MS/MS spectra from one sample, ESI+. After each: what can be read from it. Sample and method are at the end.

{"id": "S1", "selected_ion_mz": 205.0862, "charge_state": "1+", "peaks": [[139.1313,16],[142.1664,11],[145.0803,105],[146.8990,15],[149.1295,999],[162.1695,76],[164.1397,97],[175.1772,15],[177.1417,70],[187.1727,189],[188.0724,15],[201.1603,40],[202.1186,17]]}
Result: Composition C12H13O3+; not identified further. A better scan would help confirm this. Much of the strong signal is not assigned to this ion. Observed at 32.3 min.

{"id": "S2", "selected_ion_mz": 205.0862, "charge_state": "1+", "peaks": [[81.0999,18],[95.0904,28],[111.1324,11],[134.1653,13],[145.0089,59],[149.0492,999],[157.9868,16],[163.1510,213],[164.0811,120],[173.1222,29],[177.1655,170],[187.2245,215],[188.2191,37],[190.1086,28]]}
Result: Best ion formula, uncertain: C12H13O3+. A better scan would help confirm this. Much of the strong signal is not assigned to this ion. Observed at 32.7 min.

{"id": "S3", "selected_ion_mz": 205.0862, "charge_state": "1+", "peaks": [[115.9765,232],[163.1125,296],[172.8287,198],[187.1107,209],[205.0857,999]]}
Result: Best ion formula, uncertain: C12H13O3+. Observed at 32.3 min.

{"id": "S4", "selected_ion_mz": 279.1594, "charge_state": "1+", "peaks": [[99.9344,13],[149.0237,999,"C8H5O3+"],[160.9957,16],[246.0270,12],[255.2983,13]]}
Result: C16H23O4+; most likely C16H22O4 as [M+H]+. No structure assigned. (p = 0.80). Observed at 32.7 min.
Ranked candidates for C16H22O4 [M+H]+: Dibutyl phthalate, CCCCOC(=O)c1ccccc1C(=O)OCCCC 0.30; Octyl hydrogen phthalate, CCCCCCCCOC(=O)c1ccccc1C(=O)O 0.07; Diisobutyl phthalate, CC(C)COC(=O)c1ccccc1C(=O)OCC(C)C 0.07; none of these 0.56

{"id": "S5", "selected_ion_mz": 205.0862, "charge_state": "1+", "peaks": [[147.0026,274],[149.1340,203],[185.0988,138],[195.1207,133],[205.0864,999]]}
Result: Best ion formula, uncertain: C12H13O3+. Observed at 32.7 min.

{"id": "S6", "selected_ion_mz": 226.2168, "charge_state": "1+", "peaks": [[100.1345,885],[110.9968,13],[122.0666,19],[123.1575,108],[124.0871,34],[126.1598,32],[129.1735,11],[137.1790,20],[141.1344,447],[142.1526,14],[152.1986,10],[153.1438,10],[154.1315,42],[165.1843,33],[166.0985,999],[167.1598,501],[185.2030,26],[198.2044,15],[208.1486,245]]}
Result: Best ion formula, uncertain: C14H28NO+. A better scan would help confirm this. Much of the strong signal is not assigned to this ion. Observed at 32.2 min.

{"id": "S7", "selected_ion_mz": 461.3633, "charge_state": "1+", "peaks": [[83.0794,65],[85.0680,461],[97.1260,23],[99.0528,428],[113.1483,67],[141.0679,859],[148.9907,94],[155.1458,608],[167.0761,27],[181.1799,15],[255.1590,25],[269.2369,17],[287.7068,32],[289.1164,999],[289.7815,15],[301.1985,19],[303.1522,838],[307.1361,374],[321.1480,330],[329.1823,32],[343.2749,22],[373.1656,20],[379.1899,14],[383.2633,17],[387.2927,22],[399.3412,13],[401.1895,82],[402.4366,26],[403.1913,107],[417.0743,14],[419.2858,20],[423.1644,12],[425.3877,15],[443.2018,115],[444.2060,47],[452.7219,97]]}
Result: Best ion formula, uncertain: C29H49O4+. A better scan would help confirm this. Much of the strong signal is not assigned to this ion. Observed at 32.7 min.

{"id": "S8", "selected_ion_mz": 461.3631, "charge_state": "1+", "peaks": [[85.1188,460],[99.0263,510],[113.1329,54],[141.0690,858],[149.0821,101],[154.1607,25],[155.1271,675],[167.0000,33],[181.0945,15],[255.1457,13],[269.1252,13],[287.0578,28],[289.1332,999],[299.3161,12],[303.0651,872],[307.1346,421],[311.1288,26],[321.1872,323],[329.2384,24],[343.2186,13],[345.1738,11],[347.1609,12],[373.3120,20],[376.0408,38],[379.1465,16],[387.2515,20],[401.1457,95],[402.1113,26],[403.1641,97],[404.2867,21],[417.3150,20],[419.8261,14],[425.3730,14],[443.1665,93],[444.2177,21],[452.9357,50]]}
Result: Best ion formula, uncertain: C29H49O4+. A better scan would help confirm this. Much of the strong signal is not assigned to this ion. Observed at 32.3 min.

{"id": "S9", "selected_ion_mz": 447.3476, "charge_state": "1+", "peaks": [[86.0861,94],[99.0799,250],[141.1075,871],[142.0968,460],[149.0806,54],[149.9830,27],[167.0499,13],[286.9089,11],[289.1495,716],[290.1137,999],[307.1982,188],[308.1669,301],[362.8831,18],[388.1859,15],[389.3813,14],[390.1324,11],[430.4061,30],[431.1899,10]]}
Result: Best ion formula, uncertain: C28H47O4+. Much of the strong signal is not assigned to this ion. Observed at 32.6 min.

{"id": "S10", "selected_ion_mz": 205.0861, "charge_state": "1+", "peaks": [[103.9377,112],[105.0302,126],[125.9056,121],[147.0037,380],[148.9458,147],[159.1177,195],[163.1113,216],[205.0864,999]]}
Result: Best ion formula, uncertain: C12H13O3+. A better scan would help confirm this. Observed at 32.5 min.

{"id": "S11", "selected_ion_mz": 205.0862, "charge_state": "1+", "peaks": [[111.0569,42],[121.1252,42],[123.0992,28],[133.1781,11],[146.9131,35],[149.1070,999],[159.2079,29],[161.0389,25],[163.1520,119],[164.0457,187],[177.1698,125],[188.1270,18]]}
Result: Best ion formula, uncertain: C12H13O3+. A better scan would help confirm this. Much of the strong signal is not assigned to this ion. Observed at 32.9 min.

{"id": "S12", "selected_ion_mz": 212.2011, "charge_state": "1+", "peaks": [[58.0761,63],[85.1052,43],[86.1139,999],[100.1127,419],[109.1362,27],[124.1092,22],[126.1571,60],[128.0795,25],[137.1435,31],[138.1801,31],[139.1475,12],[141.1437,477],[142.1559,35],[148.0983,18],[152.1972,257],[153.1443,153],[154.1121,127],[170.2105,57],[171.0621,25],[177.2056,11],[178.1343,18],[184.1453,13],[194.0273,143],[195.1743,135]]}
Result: Best ion formula, uncertain: C13H26NO+. Much of the strong signal is not assigned to this ion. Observed at 32.3 min.

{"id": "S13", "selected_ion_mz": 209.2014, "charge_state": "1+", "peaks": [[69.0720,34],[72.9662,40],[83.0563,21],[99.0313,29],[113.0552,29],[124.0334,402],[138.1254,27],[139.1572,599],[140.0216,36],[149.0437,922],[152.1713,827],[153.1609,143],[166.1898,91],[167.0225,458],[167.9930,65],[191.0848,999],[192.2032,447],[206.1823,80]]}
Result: Best ion formula, uncertain: C13H25N2+. A better scan would help confirm this. Observed at 32.4 min.

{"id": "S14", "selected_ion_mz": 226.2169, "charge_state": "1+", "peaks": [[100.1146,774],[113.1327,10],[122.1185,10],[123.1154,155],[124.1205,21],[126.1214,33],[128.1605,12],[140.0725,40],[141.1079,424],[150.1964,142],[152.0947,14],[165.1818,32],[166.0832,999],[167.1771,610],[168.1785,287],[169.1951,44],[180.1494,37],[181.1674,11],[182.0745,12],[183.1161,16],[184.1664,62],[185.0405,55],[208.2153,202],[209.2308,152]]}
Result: Best ion formula, uncertain: C14H28NO+. A better scan would help confirm this. Much of the strong signal is not assigned to this ion. Observed at 32.6 min.

{"id": "S15", "selected_ion_mz": 279.1594, "charge_state": "1+", "peaks": [[104.1237,12],[147.9226,15],[149.0237,999,"C8H5O3+"],[156.9960,14],[255.3228,12]]}
Result: C16H23O4+; most likely C16H22O4 as [M+H]+. No structure assigned. (p = 0.79). Observed at 32.5 min.
Ranked candidates for C16H22O4 [M+H]+: Dibutyl phthalate, CCCCOC(=O)c1ccccc1C(=O)OCCCC 0.30; Diisobutyl phthalate, CC(C)COC(=O)c1ccccc1C(=O)OCC(C)C 0.07; Octyl hydrogen phthalate, CCCCCCCCOC(=O)c1ccccc1C(=O)O 0.07; none of these 0.56

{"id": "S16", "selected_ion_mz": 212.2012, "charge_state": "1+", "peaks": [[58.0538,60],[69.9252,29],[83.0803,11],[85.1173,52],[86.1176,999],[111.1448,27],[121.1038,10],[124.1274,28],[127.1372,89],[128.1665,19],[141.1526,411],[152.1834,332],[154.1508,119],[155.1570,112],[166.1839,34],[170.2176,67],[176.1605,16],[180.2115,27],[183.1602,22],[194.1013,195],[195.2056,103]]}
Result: Best ion formula, uncertain: C13H26NO+. Much of the strong signal is not assigned to this ion. Observed at 32.6 min.

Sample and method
Organism or sample type: Homo sapiens
Acquired on: LTQ Velos ETD
Study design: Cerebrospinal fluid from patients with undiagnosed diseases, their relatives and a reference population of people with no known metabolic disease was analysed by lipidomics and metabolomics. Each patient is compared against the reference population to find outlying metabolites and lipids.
Sample: clinical group: reference population, no known metabolic disease; material: cerebrospinal fluid; method: LC-MS/MS lipidomics, positive mode
Dataset: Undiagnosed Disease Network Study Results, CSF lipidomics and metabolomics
